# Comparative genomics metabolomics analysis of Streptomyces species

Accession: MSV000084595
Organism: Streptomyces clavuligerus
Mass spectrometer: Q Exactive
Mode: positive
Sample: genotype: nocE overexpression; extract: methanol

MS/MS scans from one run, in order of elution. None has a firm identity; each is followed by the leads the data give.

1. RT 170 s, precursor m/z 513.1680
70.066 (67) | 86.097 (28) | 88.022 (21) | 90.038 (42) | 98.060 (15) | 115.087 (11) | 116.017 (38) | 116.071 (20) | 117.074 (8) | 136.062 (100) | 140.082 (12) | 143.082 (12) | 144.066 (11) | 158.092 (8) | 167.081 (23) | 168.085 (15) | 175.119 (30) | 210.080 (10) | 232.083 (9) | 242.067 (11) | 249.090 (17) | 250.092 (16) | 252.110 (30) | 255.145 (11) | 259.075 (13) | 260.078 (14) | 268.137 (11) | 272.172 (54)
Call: Fragments with one fitting formula: 158.092 C6H12N3O2+, 144.066 C6H10NO3+, 143.082 C6H11N2O2+, 136.062 C5H6N5+, 116.071 C5H10NO2+, 115.087 C5H11N2O+, 98.060 C5H8NO+, 86.097 C5H12N+. Possible markers: 136.062 (protonated adenine), 86.097 (leucine or isoleucine immonium).

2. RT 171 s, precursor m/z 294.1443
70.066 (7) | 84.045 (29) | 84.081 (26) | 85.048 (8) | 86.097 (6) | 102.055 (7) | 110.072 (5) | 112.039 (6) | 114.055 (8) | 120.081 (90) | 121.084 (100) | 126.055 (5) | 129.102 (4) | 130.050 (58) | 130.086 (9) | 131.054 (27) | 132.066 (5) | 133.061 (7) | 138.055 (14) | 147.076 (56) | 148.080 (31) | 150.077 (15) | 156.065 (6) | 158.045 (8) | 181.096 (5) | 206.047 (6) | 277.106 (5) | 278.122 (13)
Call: [M+H]+ of C14H19N3O4; probably Phe-Gln, NC(=O)CCC(NC(=O)C(N)Cc1ccccc1)C(=O)O or a near isomer. Likely class: Carboxylic acids and derivatives. Confidence 0.71.
Peak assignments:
70.066 = C4H8N+
84.045 = C4H6NO+
84.081 = C5H10N+
86.097 = C5H12N+
102.055 = C4H8NO2+
110.072 = C5H8N3+
112.039 = C5H6NO2+
114.055 = C5H8NO2+
120.081 = C8H10N+
126.055 = C6H8NO2+
129.102 = C6H13N2O+
130.050 = C5H8NO3+
130.086 = C6H12NO2+
132.066 = C5H10NO3+
138.055 = C7H8NO2+
147.076 = C5H11N2O3+
156.065 = C7H10NO3+
158.045 = C6H8NO4+

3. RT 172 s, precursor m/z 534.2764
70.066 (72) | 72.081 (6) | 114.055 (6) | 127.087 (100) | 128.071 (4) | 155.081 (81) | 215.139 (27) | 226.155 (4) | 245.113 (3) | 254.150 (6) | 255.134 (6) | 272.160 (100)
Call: Tentative formulas, best first: C22H40N5O10+ 0.16. Fragments with one fitting formula: 155.081 C7H11N2O2+, 127.087 C6H11N2O+, 114.055 C5H8NO2+, 72.081 C4H10N+, 70.066 C4H8N+. Possible markers: 70.066 (proline immonium).

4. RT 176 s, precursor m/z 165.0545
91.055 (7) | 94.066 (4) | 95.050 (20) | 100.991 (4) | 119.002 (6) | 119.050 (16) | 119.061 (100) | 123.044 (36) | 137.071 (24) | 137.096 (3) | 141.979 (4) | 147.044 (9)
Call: The ion is C9H9O3+. A better scan would help confirm this.

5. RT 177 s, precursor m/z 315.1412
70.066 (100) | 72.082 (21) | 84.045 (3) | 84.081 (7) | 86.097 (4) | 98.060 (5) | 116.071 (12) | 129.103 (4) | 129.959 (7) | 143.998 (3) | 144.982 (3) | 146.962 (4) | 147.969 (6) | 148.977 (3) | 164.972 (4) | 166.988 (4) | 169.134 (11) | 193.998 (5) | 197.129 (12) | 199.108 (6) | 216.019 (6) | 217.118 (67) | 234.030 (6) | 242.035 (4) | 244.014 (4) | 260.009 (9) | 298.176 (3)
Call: Fragments with one fitting formula: 169.134 C9H17N2O+, 116.071 C5H10NO2+, 98.060 C5H8NO+, 84.081 C5H10N+.

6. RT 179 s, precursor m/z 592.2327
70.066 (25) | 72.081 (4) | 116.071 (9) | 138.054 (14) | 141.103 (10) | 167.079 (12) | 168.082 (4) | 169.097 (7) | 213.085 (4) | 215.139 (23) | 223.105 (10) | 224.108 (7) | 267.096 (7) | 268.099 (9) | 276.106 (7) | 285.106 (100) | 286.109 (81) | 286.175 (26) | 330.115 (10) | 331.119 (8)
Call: Fragments with one fitting formula: 169.097 C8H13N2O2+, 141.103 C7H13N2O+, 116.071 C5H10NO2+.

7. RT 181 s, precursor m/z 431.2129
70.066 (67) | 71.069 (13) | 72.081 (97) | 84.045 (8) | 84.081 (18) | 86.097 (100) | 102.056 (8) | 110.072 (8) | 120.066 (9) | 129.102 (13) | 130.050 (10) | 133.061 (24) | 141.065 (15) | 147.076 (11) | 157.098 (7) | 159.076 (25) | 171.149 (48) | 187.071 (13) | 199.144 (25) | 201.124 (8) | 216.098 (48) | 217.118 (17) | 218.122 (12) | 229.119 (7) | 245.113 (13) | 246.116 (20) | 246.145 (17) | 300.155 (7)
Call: Tentative formulas, best first: C18H31N4O8+ 0.23. Fragments with one fitting formula: 171.149 C9H19N2O+, 159.076 C6H11N2O3+, 157.098 C7H13N2O2+, 147.076 C5H11N2O3+, 130.050 C5H8NO3+, 129.102 C6H13N2O+, 120.066 C4H10NO3+, 110.072 C5H8N3+, 102.056 C4H8NO2+, 86.097 C5H12N+, 84.081 C5H10N+, 84.045 C4H6NO+, 72.081 C4H10N+, 70.066 C4H8N+. Possible markers: 86.097 (leucine or isoleucine immonium), 84.081 (lysine or pipecolate immonium), 70.066 (proline immonium).

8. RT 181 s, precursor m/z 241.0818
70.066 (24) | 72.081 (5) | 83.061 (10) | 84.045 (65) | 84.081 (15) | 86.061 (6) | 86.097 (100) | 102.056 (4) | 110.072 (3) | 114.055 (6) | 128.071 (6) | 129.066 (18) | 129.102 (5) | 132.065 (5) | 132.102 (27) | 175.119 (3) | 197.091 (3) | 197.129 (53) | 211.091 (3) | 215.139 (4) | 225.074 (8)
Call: The ion is C10H13N2O5+. This ion alone may not settle the call.
